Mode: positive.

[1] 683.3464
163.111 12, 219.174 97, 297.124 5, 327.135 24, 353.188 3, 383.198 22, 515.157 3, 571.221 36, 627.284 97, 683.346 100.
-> Mass differences fit C4H8 to 627.284. Fragments with one fitting formula: 163.111 C11H15O+. Elutes at 7.2 min.

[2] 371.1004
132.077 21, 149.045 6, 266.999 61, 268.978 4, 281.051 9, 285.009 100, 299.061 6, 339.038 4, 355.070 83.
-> Reads as siloxane background ion. Elutes at 7.4 min.

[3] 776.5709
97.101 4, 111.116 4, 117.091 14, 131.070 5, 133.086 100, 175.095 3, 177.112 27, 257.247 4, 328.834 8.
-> Peaks explained: 177.112 C8H17O4+, 133.086 C6H13O3+. [M+NH4]+ of C38H78O14; a weak lead is CCCCCCCCCCCCOCCOCCOCCOCCOCCOCCOCCOCCOCCOCCOCCOCCOCCO or something close to it. Likely class: Organooxygen compounds. Elutes at 6.8 min.
Chance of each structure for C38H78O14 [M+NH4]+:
- CCCCCCCCCCCCOCCOCCOCCOCCOCCOCCOCCOCCOCCOCCOCCOCCOCCO, p=57%
- not listed, p=43%

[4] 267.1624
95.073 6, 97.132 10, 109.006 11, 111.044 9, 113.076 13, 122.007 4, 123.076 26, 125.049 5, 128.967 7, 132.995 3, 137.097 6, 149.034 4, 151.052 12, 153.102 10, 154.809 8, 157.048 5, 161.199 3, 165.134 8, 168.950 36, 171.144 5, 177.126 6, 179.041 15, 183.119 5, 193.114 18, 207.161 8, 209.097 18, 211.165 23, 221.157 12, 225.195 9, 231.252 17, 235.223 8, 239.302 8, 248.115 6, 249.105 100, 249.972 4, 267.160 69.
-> Mass differences fit CH2O2 to 221.157. Elutes at 7.1 min.

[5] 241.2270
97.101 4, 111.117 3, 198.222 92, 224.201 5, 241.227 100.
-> C14H29N2O+; most likely C14H28N2O as [M+H]+. No structure assigned. Elutes at 7.2 min.
Chance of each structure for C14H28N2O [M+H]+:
- 1,3-diazacyclohexadecan-2-one, O=C1NCCCCCCCCCCCCCN1, p=19%
- not listed, p=81%

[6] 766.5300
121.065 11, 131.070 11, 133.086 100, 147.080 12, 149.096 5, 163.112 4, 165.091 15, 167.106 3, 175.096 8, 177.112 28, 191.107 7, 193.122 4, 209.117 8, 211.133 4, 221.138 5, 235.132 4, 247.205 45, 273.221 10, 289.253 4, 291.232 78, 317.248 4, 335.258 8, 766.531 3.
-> Fragment formulas: 291.232 C19H31O2+, 133.086 C6H13O3+. [M+NH4]+ of C39H72O13; a weak lead is CCCCCCCCCc1ccc(OCCOCCOCCOCCOCCOCCOCCOCCOCCOCCOCCOCCO)cc1 or something close to it. Likely class: Phenol ethers. Elutes at 6.3 min.
Chance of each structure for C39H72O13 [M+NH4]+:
- CCCCCCCCCc1ccc(OCCOCCOCCOCCOCCOCCOCCOCCOCCOCCOCCOCCO)cc1, p=36%
- CCC(C)CCC(CC)c1ccc(OCCOCCOCCOCCOCCOCCOCCOCCOCCOCCOCCOCCO)cc1, p=4%
- CCCCCCC(C)(C)c1ccc(OCCOCCOCCOCCOCCOCCOCCOCCOCCOCCOCCOCCO)cc1, p=3%
- not listed, p=57%

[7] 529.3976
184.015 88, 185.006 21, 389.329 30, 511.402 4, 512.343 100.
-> Best ion formula, uncertain: C32H53N2O4+. This scan alone may not settle the call. Some main peaks are unassigned, so the spectrum may be mixed. Elutes at 7.6 min.

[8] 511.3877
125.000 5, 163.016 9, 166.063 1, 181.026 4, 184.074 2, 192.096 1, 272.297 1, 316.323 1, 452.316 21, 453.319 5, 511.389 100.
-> Best ion formula, uncertain: C32H51N2O3+. This ion alone may not settle the call. Elutes at 7.7 min.

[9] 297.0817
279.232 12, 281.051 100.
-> Reads as siloxane background ion. This scan alone may not settle the call. Elutes at 6.4 min.

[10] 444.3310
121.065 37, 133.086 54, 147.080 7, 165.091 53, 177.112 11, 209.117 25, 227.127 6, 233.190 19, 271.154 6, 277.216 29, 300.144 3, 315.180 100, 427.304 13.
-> Assigned ions: 315.180 C16H27O6+, 165.091 C10H13O2+. Likely CC(C)(C)CC(C)(C)c1ccc(OCCOCCOCCOCCOCCO)cc1 (C24H42O6, [M+NH4]+). Likely class: Benzene and substituted derivatives. Elutes at 6.2 min.
Chance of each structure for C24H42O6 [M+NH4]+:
- CC(C)(C)CC(C)(C)c1ccc(OCCOCCOCCOCCOCCO)cc1, p=71%
- CCCCCC(C)(C)c1ccc(OCCOCCOCCOCCOCCO)cc1, p=4%
- not listed, p=25%

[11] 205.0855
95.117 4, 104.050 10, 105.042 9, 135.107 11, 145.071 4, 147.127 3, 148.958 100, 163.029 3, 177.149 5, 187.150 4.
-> Best ion formula, uncertain: C12H13O3+. This scan alone may not settle the call. Some main peaks are unassigned, so the spectrum may be mixed. Elutes at 7.2 min.

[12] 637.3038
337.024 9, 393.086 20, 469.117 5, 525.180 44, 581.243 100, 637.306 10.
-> Formula candidates: C29H49O15+ (score 0.75, explains 92%). If right, neutral C29H48O15, [M+H]+. Mass differences fit C4H8 to 581.243. Elutes at 8.4 min.

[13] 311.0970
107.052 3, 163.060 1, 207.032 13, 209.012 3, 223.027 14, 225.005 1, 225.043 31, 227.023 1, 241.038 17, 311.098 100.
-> Reads as siloxane background ion. Elutes at 8.2 min.

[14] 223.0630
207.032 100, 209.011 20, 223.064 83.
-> Reads as siloxane background ion. This scan alone may not settle the call. Elutes at 7.5 min.

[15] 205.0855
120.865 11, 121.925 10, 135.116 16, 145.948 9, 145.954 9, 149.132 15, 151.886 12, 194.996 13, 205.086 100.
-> Best ion formula, uncertain: C12H13O3+. This scan alone may not settle the call. Elutes at 6.4 min.

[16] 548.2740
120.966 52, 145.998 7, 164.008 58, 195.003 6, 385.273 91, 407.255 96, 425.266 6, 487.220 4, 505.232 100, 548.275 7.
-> A weak lead: LPE 22:6, C27H44NO7P, [M+Na]+. Elutes at 6.5 min.

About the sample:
Organism or sample type: Homo sapiens
Instrument: LTQ Velos ETD
Method: LC-MS/MS lipidomics, positive mode
Clinical group: undiagnosed disease patient or relative
Material: cerebrospinal fluid
Project: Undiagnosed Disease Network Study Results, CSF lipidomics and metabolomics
